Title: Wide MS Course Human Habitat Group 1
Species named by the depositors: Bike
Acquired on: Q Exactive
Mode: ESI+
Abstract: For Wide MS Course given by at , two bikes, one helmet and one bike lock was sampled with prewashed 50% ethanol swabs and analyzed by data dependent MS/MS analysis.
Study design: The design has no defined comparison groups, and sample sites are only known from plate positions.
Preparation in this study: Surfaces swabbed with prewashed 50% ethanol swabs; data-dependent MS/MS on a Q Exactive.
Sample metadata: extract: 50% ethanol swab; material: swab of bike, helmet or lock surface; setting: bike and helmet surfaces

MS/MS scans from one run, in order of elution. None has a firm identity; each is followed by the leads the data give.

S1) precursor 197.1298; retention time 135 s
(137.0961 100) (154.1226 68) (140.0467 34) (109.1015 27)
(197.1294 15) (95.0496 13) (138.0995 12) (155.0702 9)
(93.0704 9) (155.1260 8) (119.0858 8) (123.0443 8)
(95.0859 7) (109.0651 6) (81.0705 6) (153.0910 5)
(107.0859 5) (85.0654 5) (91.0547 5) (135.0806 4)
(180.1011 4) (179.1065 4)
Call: Likely formula C10H16N2O2 ([M+H]+, ion C10H17N2O2+). Estimated probability 0.72.
Peak assignments: 197.1294 C10H17N2O2+ precursor; 180.1011 C10H14NO2+ (NH3 lost); 154.1226 C9H16NO+ (HNCO lost); 153.0910 C9H13O2+ (CH4N2 lost); 137.0961 C9H13O+ (CH4N2O lost); 123.0443 C7H7O2+ (C3H10N2 lost); 119.0858 C9H11+ (CH6N2O2 lost); 109.1015 C8H13+ (C2H4N2O2 lost); 109.0651 C7H9O+ (C3H8N2O lost); 107.0859 C8H11+ (C2H6N2O2 lost); 95.0859 C7H11+; 95.0496 C6H7O+; 93.0704 C7H9+; 91.0547 C7H7+; 85.0654 C5H9O+; 81.0705 C6H9+

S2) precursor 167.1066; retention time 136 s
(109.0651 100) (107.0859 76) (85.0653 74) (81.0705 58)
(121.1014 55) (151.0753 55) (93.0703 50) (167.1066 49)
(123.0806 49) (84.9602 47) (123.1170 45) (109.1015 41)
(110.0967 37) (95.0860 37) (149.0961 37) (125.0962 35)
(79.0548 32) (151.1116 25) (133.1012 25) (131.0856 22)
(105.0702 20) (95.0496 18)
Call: Likely formula C10H14O2 ([M+H]+, ion C10H15O2+). Estimated probability 0.80.
Peak assignments: 167.1066 C10H15O2+ precursor; 151.0753 C9H11O2+ (CH4 lost); 149.0961 C10H13O+ (H2O lost); 131.0856 C10H11+ (2 H2O lost); 123.1170 C9H15+ (CO2 lost); 121.1014 C9H13+ (CH2O2 lost); 109.1015 C8H13+ (C2H2O2 lost); 109.0651 C7H9O+ (C3H6O lost); 107.0859 C8H11+ (C2H4O2 lost); 105.0702 C8H9+ (C2H6O2 lost); 95.0860 C7H11+ (C3H4O2 lost); 95.0496 C6H7O+ (C4H8O lost); 93.0703 C7H9+ (C3H6O2 lost); 85.0653 C5H9O+ (C5H6O lost); 81.0705 C6H9+ (C4H6O2 lost); 79.0548 C6H7+ (C4H8O2 lost)

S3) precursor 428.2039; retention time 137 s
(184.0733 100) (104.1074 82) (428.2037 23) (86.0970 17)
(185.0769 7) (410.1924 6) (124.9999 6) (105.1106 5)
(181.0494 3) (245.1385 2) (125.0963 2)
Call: Probably LPC 9:1;O2, C17H34NO9P, as [M+H]+. Estimated probability 0.77.
Peak assignments: 428.2037 C17H35NO9P+ precursor; 410.1924 C17H33NO8P+ (H2O lost); 184.0733 C5H15NO4P+; 124.9999 C2H6O4P+; 104.1074 C5H14NO+; 86.0970 C5H12N+

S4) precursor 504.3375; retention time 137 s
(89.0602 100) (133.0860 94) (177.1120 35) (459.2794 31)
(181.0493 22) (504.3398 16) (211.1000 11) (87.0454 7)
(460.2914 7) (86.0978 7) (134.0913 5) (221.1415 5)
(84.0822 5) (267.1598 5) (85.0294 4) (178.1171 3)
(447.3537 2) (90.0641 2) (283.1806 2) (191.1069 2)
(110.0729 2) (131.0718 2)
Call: [M+NH4]+ of C22H46O11; best candidate, uncertain: CCOCCOCCOCCOCCOCCOCCOCCOCCOCCOCCO. Class: Organooxygen compounds. Estimated probability 0.62.
Peak assignments: 504.3398 C22H50NO11+ precursor; 459.2794 C20H43O11+ (C2H7N lost); 267.1598 C15H23O4+; 211.1000 C14H13NO+•; 181.0493 C9H9O4+; 177.1120 C8H17O4+; 133.0860 C6H13O3+; 89.0602 C4H9O2+; 85.0294 C4H5O2+
Structure candidates for C22H46O11 [M+NH4]+, most likely first: CCOCCOCCOCCOCCOCCOCCOCCOCCOCCOCCO, p=0.62; OCCOCCOCCOCCOCCCCOCCOCCOCCOCCOCCO, p=0.03; something else, p=0.35

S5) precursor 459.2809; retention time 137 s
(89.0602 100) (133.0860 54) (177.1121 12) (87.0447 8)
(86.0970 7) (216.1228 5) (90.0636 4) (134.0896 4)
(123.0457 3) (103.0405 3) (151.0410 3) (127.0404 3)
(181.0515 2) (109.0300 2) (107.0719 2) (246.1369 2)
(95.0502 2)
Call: Best ion formula, uncertain: C20H43O11+. This ion alone may not settle the call. Estimated probability 0.81.
Peak assignments: 177.1121 C8H17O4+; 133.0860 C6H13O3+; 89.0602 C4H9O2+; 87.0447 C4H7O2+

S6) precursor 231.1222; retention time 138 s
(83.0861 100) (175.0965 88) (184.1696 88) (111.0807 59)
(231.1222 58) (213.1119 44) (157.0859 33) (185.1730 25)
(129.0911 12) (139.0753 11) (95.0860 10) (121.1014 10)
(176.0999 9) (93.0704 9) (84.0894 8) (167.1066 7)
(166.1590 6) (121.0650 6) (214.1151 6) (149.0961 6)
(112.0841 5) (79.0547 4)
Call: Likely formula C11H18O5 ([M+H]+, ion C11H19O5+). Estimated probability 0.81.
Peak assignments: 231.1222 C11H19O5+ precursor; 213.1119 C11H17O4+ (H2O lost); 175.0965 C8H15O4+ (C3H4O lost); 167.1066 C10H15O2+ (CH2O2 + H2O lost); 157.0859 C8H13O3+ (C3H6O2 lost); 149.0961 C10H13O+ (CH6O4 lost); 139.0753 C8H11O2+ (C3H8O3 lost); 129.0911 C7H13O2+; 121.1014 C9H13+; 121.0650 C8H9O+; 111.0807 C7H11O+; 95.0860 C7H11+; 93.0704 C7H9+; 83.0861 C6H11+; 79.0547 C6H7+
Structure candidates for C11H18O5 [M+H]+, most likely first: 8-(oxiran-2-ylmethoxy)-8-oxooctanoic acid, O=C(O)CCCCCCC(=O)OCC1CO1, p=0.23; something else, p=0.77

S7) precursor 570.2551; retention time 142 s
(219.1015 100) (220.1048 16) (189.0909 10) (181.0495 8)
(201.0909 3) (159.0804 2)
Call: Tentatively 5'-Methoxyisolariciresinol 3alpha-O-beta-glucopyranoside, COc1cc2c(cc1O)C(c1cc(OC)c(O)c(OC)c1)C(COC1OC(CO)C(O)C(O)C1O)C(CO)C2 or a related isomer (C27H36O12, [M+NH4]+). Class: Lignan glycosides. Estimated probability 0.53.
Peak assignments: 219.1015 C13H15O3+; 189.0909 C12H13O2+; 181.0495 C9H9O4+
Structure candidates for C27H36O12 [M+NH4]+, most likely first: 5'-Methoxyisolariciresinol 3alpha-O-beta-glucopyranoside, COc1cc2c(cc1O)C(c1cc(OC)c(O)c(OC)c1)C(COC1OC(CO)C(O)C(O)C1O)C(CO)C2, p=0.18; Lyoniside, COc1cc(C2c3c(cc(OC)c(O)c3OC)CC(CO)C2COC2OCC(O)C(O)C2O)cc(OC)c1O, p=0.13; something else, p=0.69

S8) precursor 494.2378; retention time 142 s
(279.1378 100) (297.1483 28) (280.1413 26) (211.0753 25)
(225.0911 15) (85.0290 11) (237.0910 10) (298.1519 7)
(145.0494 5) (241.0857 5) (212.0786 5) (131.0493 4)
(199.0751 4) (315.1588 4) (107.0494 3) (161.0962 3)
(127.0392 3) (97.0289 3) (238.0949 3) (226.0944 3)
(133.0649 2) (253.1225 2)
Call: Likely formula C25H32O9 ([M+NH4]+, ion C25H36NO9+).

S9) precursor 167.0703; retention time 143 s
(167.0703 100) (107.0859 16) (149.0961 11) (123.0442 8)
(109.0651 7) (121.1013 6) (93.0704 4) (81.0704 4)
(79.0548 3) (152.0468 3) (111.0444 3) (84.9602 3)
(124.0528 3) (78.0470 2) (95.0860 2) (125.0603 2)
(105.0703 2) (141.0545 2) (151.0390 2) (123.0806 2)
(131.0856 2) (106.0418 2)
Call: Likely formula C9H10O3 ([M+H]+, ion C9H11O3+). Estimated probability 0.83.
Peak assignments: 167.0703 C9H11O3+ precursor; 152.0468 C8H8O3+•; 151.0390 C8H7O3+ (CH4 lost); 141.0545 C7H9O3+ (C2H2 lost); 125.0603 C7H9O2+ (C2H2O lost); 124.0528 C7H8O2+•; 123.0442 C7H7O2+ (C2H4O lost); 111.0444 C6H7O2+ (C3H4O lost); 109.0651 C7H9O+ (C2H2O2 lost); 105.0703 C8H9+ (CH2O3 lost); 95.0860 C7H11+ (C2O3 lost); 93.0704 C7H9+ (C2H2O3 lost); 81.0704 C6H9+ (C3H2O3 lost); 79.0548 C6H7+ (C3H4O3 lost); 78.0470 C6H6+•

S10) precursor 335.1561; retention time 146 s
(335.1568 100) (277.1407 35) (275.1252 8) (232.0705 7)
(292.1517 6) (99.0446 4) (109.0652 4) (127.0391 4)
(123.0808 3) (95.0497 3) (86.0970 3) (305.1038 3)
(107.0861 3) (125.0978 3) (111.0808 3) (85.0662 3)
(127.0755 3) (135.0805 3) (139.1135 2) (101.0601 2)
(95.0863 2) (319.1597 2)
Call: Neutral losses: HNCO to 292.1517. Low-mass fragments fit 127.0755 C7H11O2+, 127.0391 C6H7O3+, 111.0808 C7H11O+, 109.0652 C7H9O+, 107.0861 C8H11+, 101.0601 C5H9O2+, 99.0446 C5H7O2+, 95.0863 C7H11+, 95.0497 C6H7O+, 86.0970 C5H12N+. Ranked ion formulas (unconfirmed): C12H23N4O7+, score 0.20. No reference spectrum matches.

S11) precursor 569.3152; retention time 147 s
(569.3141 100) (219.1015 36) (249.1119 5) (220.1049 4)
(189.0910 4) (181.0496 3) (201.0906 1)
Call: Likely dodecaethylene glycol, OCCOCCOCCOCCOCCOCCOCCOCCOCCOCCOCCOCCO (C24H50O13, [M+Na]+). Class: Organooxygen compounds. This ion alone may not settle the call. Estimated probability 0.77.
Peak assignments: 569.3141 C24H50NaO13+ precursor; 249.1119 C14H17O4+; 219.1015 C13H15O3+; 189.0910 C12H13O2+; 181.0496 C9H9O4+

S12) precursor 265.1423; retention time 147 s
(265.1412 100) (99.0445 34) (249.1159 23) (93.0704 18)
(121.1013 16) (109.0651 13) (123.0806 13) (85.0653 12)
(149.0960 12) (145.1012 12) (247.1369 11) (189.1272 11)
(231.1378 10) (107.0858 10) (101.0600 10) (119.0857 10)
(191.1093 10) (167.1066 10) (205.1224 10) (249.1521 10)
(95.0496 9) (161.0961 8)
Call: Neutral losses: C2H4O2 to 205.1224, C6H10O4 to 119.0857. Low-mass fragments fit 145.1012 C11H13+, 121.1013 C9H13+, 119.0857 C9H11+, 109.0651 C7H9O+, 107.0858 C8H11+, 101.0600 C5H9O2+, 99.0445 C5H7O2+, 95.0496 C6H7O+, 93.0704 C7H9+, 85.0653 C5H9O+. No confident formula. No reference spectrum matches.

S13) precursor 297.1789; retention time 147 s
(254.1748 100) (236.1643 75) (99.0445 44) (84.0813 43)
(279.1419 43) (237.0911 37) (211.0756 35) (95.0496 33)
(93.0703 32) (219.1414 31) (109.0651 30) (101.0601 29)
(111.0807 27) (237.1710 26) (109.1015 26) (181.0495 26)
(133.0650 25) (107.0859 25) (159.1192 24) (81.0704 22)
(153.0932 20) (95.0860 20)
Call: Low-mass fragments fit 111.0807 C7H11O+, 109.1015 C8H13+, 101.0601 C5H9O2+, 99.0445 C5H7O2+, 95.0860 C7H11+, 95.0496 C6H7O+, 93.0703 C7H9+, 84.0813 C5H10N+, 81.0704 C6H9+. Commonly read as 84.0813 (lysine or pipecolate immonium), though other structures fit. No confident formula. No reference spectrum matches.

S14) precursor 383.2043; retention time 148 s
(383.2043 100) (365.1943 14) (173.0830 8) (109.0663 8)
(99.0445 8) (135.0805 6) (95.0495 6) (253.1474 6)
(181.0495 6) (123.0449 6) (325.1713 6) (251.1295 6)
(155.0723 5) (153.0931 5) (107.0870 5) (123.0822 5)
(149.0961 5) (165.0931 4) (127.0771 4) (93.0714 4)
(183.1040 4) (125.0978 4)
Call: Neutral losses: H2O to 365.1943. Low-mass fragments fit 149.0961 C10H13O+, 123.0449 C7H7O2+, 99.0445 C5H7O2+, 95.0495 C6H7O+. No confident formula. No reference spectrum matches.

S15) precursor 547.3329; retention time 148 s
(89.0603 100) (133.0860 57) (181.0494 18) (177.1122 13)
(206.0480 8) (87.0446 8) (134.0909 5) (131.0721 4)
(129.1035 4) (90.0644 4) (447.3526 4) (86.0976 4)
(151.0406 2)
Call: Likely dodecaethylene glycol, OCCOCCOCCOCCOCCOCCOCCOCCOCCOCCOCCOCCO (C24H50O13, [M+H]+). Class: Organooxygen compounds. Estimated probability 0.81.
Peak assignments: 181.0494 C9H9O4+; 177.1122 C8H17O4+ (piece *CCOCCOCCOCCO); 133.0860 C6H13O3+ (piece *CCOCCOCCO); 89.0603 C4H9O2+ (piece *CCOCCO); 87.0446 C4H7O2+
Structure candidates for C24H50O13 [M+H]+, most likely first: dodecaethylene glycol, OCCOCCOCCOCCOCCOCCOCCOCCOCCOCCOCCOCCO, p=0.81; something else, p=0.19

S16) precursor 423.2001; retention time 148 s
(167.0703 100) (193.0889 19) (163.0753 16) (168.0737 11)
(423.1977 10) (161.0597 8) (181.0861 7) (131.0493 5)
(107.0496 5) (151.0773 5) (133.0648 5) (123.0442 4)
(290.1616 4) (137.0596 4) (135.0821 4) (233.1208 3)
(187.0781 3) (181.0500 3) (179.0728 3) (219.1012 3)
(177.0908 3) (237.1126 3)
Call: [M+H]+ of C22H30O8; best candidate, uncertain: 5,5'-Dimethoxysecoisolariciresinol, COc1cc(CC(CO)C(CO)Cc2cc(OC)c(O)c(OC)c2)cc(OC)c1O. Class: Dibenzylbutane lignans. Estimated probability 0.55.
Peak assignments: 423.1977 C22H31O8+ precursor; 181.0861 C10H13O3+; 167.0703 C9H11O3+; 163.0753 C10H11O2+; 161.0597 C10H9O2+; 133.0648 C9H9O+; 131.0493 C9H7O+; 107.0496 C7H7O+
Structure candidates for C22H30O8 [M+H]+, most likely first: 5,5'-Dimethoxysecoisolariciresinol, COc1cc(CC(CO)C(CO)Cc2cc(OC)c(O)c(OC)c2)cc(OC)c1O, p=0.55; COc1cc(CC(O)C(O)CC(O)CCc2cc(OC)c(O)c(OC)c2)ccc1O, p=0.04; something else, p=0.41

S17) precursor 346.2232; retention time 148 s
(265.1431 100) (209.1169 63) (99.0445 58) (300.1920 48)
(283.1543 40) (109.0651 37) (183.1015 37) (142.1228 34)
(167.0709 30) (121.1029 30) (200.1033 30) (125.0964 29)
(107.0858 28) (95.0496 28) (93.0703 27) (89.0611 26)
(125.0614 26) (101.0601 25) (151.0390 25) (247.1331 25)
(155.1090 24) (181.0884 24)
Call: Low-mass fragments fit 142.1228 C8H16NO+, 109.0651 C7H9O+, 107.0858 C8H11+, 101.0601 C5H9O2+, 99.0445 C5H7O2+, 95.0496 C6H7O+, 93.0703 C7H9+. Ranked ion formulas (unconfirmed): C17H32NO6+, score 0.14. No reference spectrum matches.

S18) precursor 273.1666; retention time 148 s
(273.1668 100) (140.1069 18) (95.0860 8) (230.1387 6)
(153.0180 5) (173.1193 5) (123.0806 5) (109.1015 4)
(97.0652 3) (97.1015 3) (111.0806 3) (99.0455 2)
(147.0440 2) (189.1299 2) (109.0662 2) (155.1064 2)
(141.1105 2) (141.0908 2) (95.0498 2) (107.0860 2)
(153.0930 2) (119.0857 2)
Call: Ion formula C12H26NaO5+; adduct and structure open. This ion alone may not settle the call.

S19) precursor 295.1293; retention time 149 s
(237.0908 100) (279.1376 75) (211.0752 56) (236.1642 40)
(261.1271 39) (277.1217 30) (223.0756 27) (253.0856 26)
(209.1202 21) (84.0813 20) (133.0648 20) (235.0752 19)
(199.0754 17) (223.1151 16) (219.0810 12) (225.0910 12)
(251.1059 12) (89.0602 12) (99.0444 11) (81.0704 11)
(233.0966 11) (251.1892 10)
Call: Low-mass fragments fit 99.0444 C5H7O2+, 89.0602 C4H9O2+, 84.0813 C5H10N+, 81.0704 C6H9+. Commonly read as 84.0813 (lysine or pipecolate immonium), though other structures fit. No confident formula. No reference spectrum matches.

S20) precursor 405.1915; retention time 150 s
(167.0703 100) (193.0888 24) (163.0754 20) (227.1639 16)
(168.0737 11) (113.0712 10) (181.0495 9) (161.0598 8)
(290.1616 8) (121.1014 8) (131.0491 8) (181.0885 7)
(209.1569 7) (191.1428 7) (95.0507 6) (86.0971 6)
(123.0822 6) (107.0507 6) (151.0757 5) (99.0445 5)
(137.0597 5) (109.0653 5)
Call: Best ion formula, uncertain: C22H29O7+. A better scan would help confirm this. Estimated probability 0.89.
Peak assignments: 227.1639 C13H23O3+; 191.1428 C13H19O+; 181.0495 C9H9O4+; 167.0703 C9H11O3+; 163.0754 C10H11O2+; 161.0598 C10H9O2+; 151.0757 C9H11O2+; 137.0597 C8H9O2+; 131.0491 C9H7O+; 121.1014 C9H13+; 109.0653 C7H9O+; 99.0445 C5H7O2+

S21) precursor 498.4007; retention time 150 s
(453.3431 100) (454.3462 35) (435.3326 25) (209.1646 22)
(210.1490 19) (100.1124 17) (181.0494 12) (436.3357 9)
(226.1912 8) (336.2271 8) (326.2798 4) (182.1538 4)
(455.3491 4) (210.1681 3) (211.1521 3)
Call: Best ion formula, uncertain: C25H56NO8+. This spectrum alone may not be enough to confirm it. Estimated probability 0.53.
Peak assignments: 453.3431 C23H49O8+ (C2H7N lost); 435.3326 C23H47O7+ (C2H9NO lost); 210.1490 C12H20NO2+; 182.1538 C11H20NO+
Structure candidates for C25H52O8 [M+NH4]+, most likely first: CCCCCCCCCCCOCCOCCOCCOCCOCCOCCOCCO, p=0.29; something else, p=0.71

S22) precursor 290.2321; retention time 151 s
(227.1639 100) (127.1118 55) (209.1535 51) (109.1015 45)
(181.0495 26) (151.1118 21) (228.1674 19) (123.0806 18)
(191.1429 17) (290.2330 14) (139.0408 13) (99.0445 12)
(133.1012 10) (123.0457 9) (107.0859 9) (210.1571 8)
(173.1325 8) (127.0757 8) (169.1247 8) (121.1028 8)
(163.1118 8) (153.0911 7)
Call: Likely formula C15H28O4 ([M+NH4]+, ion C15H32NO4+). Estimated probability 0.86.
Peak assignments: 290.2330 C15H32NO4+ precursor; 227.1639 C13H23O3+ (C2H9NO lost); 209.1535 C13H21O2+ (C2H11NO2 lost); 191.1429 C13H19O+ (C2H13NO3 lost); 173.1325 C13H17+; 153.0911 C9H13O2+; 151.1118 C10H15O+; 133.1012 C10H13+; 127.1118 C8H15O+; 127.0757 C7H11O2+; 109.1015 C8H13+; 107.0859 C8H11+; 99.0445 C5H7O2+
